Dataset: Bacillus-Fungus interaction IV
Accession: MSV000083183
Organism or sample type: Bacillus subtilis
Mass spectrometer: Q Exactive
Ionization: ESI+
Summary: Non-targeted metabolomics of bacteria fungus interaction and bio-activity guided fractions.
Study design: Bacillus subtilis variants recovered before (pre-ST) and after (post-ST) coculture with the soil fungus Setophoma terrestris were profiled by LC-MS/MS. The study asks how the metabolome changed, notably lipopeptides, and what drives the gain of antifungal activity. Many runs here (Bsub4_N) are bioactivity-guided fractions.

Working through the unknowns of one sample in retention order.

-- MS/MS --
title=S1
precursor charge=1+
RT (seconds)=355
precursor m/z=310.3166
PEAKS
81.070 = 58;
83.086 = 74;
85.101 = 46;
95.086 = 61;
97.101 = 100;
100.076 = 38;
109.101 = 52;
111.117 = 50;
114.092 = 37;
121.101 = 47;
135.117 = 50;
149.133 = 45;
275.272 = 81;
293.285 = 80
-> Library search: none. Formula: undetermined. Small ions: 109.101 C8H13+, 97.101 C7H13+, 95.086 C7H11+, 85.101 C6H13+, 83.086 C6H11+, 81.070 C6H9+.

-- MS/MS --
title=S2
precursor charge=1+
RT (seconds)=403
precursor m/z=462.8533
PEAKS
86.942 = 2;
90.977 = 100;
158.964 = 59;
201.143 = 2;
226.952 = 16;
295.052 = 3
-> Probably not a sample metabolite as such: salt cluster ion, C4H8O10Cl2Na6K+.

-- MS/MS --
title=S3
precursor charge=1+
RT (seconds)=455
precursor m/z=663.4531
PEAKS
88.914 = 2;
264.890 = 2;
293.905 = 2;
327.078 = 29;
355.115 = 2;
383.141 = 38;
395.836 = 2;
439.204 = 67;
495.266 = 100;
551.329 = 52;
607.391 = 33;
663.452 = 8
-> [M+H]+ of C42H63O4P, probably Tris(2,4-di-tert-butylphenyl)phosphate, CC(C)(C)c1ccc(OP(=O)(Oc2ccc(C(C)(C)C)cc2C(C)(C)C)Oc2ccc(C(C)(C)C)cc2C(C)(C)C)c(C(C)(C)C)c1. Likely class: Organic phosphoric acids and derivatives.
Candidates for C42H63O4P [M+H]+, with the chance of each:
- 77% Tris(2,4-di-tert-butylphenyl)phosphate, CC(C)(C)c1ccc(OP(=O)(Oc2ccc(C(C)(C)C)cc2C(C)(C)C)Oc2ccc(C(C)(C)C)cc2C(C)(C)C)c(C(C)(C)C)c1
- 4% tris(3,5-ditert-butylphenyl) phosphate, CC(C)(C)c1cc(OP(=O)(Oc2cc(C(C)(C)C)cc(C(C)(C)C)c2)Oc2cc(C(C)(C)C)cc(C(C)(C)C)c2)cc(C(C)(C)C)c1
- 19% other
Fragment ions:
- 663.452 precursor
- 607.391 C38H56O4P+ (loss of C4H8)
- 551.329 C34H48O4P+ (loss of C8H16)
- 495.266 C30H40O4P+ (loss of C12H24)
- 439.204 C26H32O4P+
- 383.141 C22H24O4P+
- 327.078 C18H16O4P+
